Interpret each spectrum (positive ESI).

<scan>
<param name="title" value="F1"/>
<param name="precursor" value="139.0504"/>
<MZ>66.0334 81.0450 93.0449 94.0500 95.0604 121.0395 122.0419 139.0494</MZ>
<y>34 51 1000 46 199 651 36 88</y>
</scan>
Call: Likely Urocanic acid, O=C(O)C=Cc1cnc[nH]1 (C6H6N2O2, [M+H]+). Class: Azoles. Retention time: 0.3 min.
Annotated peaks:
  81.0450 = C4H5N2+ (loss of C2H2O2)
  93.0449 = C5H5N2+ (loss of CH2O2)
  95.0604 = C5H7N2+ (loss of CO2)
  121.0395 = C6H5N2O+ (loss of H2O)
  139.0494 = precursor
Possible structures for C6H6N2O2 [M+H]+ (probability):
  Urocanic acid, O=C(O)C=Cc1cnc[nH]1 (88%)
  not listed (12%)

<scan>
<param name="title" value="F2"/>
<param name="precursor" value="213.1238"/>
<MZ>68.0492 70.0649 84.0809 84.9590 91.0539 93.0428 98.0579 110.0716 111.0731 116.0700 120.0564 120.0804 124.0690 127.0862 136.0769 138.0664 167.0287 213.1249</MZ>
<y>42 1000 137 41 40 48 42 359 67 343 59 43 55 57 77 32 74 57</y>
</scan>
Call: [M+H]+ of C10H16N2O3; a weak lead is Pro-Pro, O=C(O)C1CCCN1C(=O)C1CCCN1 or something close to it. Class: Carboxylic acids and derivatives. Retention time: 0.4 min.
Annotated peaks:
  68.0492 = C4H6N+ (loss of C6H11NO3)
  70.0649 = C4H8N+ (loss of C6H9NO3)
  84.0809 = C5H10N+ (loss of C5H7NO3)
  91.0539 = C7H7+ (loss of C3H10N2O3)
  116.0700 = C5H10NO2+ (loss of C5H7NO)
  120.0804 = C8H10N+ (loss of C2H7NO3)
  127.0862 = C6H11N2O+ (loss of C4H6O2)
  136.0769 = C8H10NO+ (loss of C2H7NO2)
  213.1249 = precursor
Possible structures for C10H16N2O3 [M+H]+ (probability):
  Pro-Pro, O=C(O)C1CCCN1C(=O)C1CCCN1 (67%)
  not listed (33%)

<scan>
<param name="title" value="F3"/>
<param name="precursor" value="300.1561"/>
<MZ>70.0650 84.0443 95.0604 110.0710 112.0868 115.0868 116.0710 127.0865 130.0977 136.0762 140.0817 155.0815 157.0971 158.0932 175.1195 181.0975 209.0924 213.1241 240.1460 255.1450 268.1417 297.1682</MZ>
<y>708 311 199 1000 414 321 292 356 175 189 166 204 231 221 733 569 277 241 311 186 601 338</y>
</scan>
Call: [M+H]+ of C13H21N3O5; a weak lead is Ser-Pro-Pro, NC(CO)C(=O)N1CCCC1C(=O)N1CCCC1C(=O)O or something close to it. A better scan would help confirm this. Retention time: 0.5 min.
Annotated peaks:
  70.0650 = C4H8N+
  84.0443 = C4H6NO+
  95.0604 = C5H7N2+
  110.0710 = C5H8N3+ (loss of C8H14O5)
  112.0868 = C5H10N3+ (loss of C8H12O5)
  115.0868 = C5H11N2O+ (loss of C8H11NO4)
  116.0710 = C5H10NO2+ (loss of C8H12N2O3)
  127.0865 = C6H11N2O+ (loss of C7H11NO4)
  130.0977 = C5H12N3O+ (loss of C8H10O4)
  136.0762 = C8H10NO+ (loss of C5H12N2O4)
  140.0817 = C6H10N3O+ (loss of C7H12O4)
  155.0815 = C7H11N2O2+ (loss of C6H11NO3)
  157.0971 = C7H13N2O2+ (loss of C6H9NO3)
  158.0932 = C6H12N3O2+ (loss of C7H10O3)
  181.0975 = C9H13N2O2+ (loss of C4H9NO3)
  209.0924 = C10H13N2O3+ (loss of C3H9NO2)
  213.1241 = C10H17N2O3+ (loss of C3H5NO2)
Possible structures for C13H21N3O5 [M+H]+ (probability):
  Ser-Pro-Pro, NC(CO)C(=O)N1CCCC1C(=O)N1CCCC1C(=O)O (54%)
  not listed (46%)

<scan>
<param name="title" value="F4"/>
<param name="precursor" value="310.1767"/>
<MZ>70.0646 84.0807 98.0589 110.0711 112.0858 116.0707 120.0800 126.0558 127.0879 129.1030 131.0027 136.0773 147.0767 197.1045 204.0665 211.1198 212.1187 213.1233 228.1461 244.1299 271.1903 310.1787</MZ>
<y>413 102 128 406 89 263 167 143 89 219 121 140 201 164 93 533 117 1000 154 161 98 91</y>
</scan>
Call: [M+H]+ of C15H23N3O4; a weak lead is Pro-Pro-Pro, O=C(O)C1CCCN1C(=O)C1CCCN1C(=O)C1CCCN1 or something close to it. Retention time: 0.6 min.
Annotated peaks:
  70.0646 = C4H8N+
  84.0807 = C5H10N+
  98.0589 = C5H8NO+
  110.0711 = C5H8N3+
  112.0858 = C5H10N3+ (loss of C10H14O4)
  116.0707 = C5H10NO2+ (loss of C10H14N2O2)
  120.0800 = C8H10N+ (loss of C7H14N2O4)
  126.0558 = C6H8NO2+ (loss of C9H16N2O2)
  127.0879 = C6H11N2O+ (loss of C9H13NO3)
  136.0773 = C8H10NO+ (loss of C7H14N2O3)
  147.0767 = C5H11N2O3+ (loss of C10H13NO)
  212.1187 = C13H14N3+ (loss of C2H10O4)
  213.1233 = C10H17N2O3+ (loss of C5H7NO)
  244.1299 = C10H18N3O4+ (loss of C5H6)
  310.1787 = precursor
Possible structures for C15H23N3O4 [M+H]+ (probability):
  Pro-Pro-Pro, O=C(O)C1CCCN1C(=O)C1CCCN1C(=O)C1CCCN1 (60%)
  not listed (40%)

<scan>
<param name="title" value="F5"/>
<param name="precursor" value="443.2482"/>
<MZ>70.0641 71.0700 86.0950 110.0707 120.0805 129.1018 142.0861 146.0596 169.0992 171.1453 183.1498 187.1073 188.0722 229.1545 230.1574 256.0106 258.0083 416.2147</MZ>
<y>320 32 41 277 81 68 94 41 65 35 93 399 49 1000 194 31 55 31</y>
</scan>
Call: Likely formula C20H34N4O7 ([M+H]+, ion C20H35N4O7+). A better scan would help confirm this. Retention time: 3.1 min.
Annotated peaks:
  70.0641 = C4H8N+
  86.0950 = C5H12N+
  110.0707 = C5H8N3+
  120.0805 = C8H10N+
  142.0861 = C7H12NO2+
  146.0596 = C9H8NO+
  169.0992 = C13H13+
  183.1498 = C10H19N2O+
  187.1073 = C8H15N2O3+
  188.0722 = C11H10NO2+
  229.1545 = C11H21N2O3+

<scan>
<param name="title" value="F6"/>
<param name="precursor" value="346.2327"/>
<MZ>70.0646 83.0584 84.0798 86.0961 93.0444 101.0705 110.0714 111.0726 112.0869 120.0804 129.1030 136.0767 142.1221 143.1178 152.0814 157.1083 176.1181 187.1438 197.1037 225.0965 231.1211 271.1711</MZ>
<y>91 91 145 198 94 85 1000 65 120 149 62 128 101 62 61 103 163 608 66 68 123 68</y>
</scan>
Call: Likely formula C16H31N3O5 ([M+H]+, ion C16H32N3O5+). Class: Polypeptides. A better scan would help confirm this. Retention time: 3.1 min.
Annotated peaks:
  70.0646 = C4H8N+
  83.0584 = C4H7N2+
  84.0798 = C5H10N+
  86.0961 = C5H12N+
  93.0444 = C5H5N2+
  101.0705 = C4H9N2O+
  110.0714 = C5H8N3+
  112.0869 = C5H10N3+
  120.0804 = C8H10N+
  136.0767 = C8H10NO+
  142.1221 = C8H16NO+
  143.1178 = C7H15N2O+
  152.0814 = C7H10N3O+ (loss of C9H22O4)
  176.1181 = C10H14N3+ (loss of C6H18O5)
  187.1438 = C9H19N2O2+ (loss of C7H13NO3)
  231.1211 = C11H19O5+ (loss of C5H13N3)
Possible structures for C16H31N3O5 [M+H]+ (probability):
  Thr-Ile-Leu, CCC(C)C(NC(=O)C(N)C(C)O)C(=O)NC(CC(C)C)C(=O)O (9%)
  Thr-Ile-Ile, CCC(C)C(NC(=O)C(NC(=O)C(N)C(C)O)C(C)CC)C(=O)O (7%)
  Thr-Leu-Ile, CCC(C)C(NC(=O)C(CC(C)C)NC(=O)C(N)C(C)O)C(=O)O (5%)
  Thr-Leu-Leu, CC(C)CC(NC(=O)C(CC(C)C)NC(=O)C(N)C(C)O)C(=O)O (4%)
  not listed (75%)

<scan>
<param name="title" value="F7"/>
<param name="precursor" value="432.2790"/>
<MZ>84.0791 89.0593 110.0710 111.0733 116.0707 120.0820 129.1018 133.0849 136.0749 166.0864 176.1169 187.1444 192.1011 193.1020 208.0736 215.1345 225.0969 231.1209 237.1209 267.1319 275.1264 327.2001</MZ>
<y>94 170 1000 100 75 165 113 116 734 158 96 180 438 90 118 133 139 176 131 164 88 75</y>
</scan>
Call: Tentative composition C18H42NO10+. A better scan would help confirm this. Retention time: 3.2 min.
Annotated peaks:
  89.0593 = C4H9O2+
  133.0849 = C6H13O3+
  166.0864 = C9H12NO2+
  192.1011 = C11H14NO2+
  225.0969 = C8H17O7+
  231.1209 = C11H19O5+
  327.2001 = C14H31O8+ (loss of C4H11NO2)

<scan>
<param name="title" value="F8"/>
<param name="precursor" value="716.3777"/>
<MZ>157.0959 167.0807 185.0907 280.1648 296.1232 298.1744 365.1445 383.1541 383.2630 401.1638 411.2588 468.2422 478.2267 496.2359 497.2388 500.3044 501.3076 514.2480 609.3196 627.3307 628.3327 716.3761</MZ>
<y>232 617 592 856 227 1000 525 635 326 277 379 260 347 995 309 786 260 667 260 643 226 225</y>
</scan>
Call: Likely formula C31H53N7O12 ([M+H]+, ion C31H54N7O12+). Retention time: 3.3 min.
Annotated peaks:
  167.0807 = C8H11N2O2+
  716.3761 = precursor

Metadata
Sample origin: Homo sapiens
Mass spectrometer: maXis
Study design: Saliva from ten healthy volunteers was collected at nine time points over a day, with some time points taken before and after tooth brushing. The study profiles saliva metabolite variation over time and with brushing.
Method: Vials
Time: time point 4
Extract: methanol
Material: saliva
Title: SEED - Saliva Metabolomics
Tags: SEED, Saliva
